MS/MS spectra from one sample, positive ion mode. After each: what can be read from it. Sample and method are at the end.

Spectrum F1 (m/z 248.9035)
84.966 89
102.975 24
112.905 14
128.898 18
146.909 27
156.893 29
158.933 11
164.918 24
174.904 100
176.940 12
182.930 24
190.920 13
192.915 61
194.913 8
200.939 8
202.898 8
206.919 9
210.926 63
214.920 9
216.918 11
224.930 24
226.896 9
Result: Likely inorganic or metal-containing ion. Eluted at 12.4 min.

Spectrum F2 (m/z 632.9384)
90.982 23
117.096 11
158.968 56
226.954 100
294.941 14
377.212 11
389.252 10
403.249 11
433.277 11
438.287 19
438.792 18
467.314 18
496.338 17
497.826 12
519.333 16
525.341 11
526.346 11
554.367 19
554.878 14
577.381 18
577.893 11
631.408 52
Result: Likely inorganic or metal-containing ion. A better scan would help confirm this. Eluted at 11.9 min.

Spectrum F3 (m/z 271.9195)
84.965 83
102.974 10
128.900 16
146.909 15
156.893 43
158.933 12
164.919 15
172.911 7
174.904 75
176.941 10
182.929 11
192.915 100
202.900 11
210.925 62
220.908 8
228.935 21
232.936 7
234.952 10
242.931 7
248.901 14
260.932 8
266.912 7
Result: Likely inorganic or metal-containing ion. Eluted at 12.5 min.

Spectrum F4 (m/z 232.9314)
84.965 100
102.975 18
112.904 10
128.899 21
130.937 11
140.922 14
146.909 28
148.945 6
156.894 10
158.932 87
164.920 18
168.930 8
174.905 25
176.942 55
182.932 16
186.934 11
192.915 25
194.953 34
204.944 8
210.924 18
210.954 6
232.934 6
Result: Likely inorganic or metal-containing ion. Eluted at 12.5 min.

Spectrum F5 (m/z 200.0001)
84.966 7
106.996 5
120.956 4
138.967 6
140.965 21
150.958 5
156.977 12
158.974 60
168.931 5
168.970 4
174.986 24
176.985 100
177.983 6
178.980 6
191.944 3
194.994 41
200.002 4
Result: Likely inorganic or metal-containing ion. Eluted at 12.5 min.

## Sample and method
Organism: Mus musculus
Instrument: impact
Health: healthy
Treatment: uninfected control
Latitude and longitude as deposited: 32.84 N, 117.26 W
Infection phase: post
Material: feces
Method: LC-MS C18 positive ESI, maXis Impact
Time: day 10 post-infection
Extract: 50% methanol
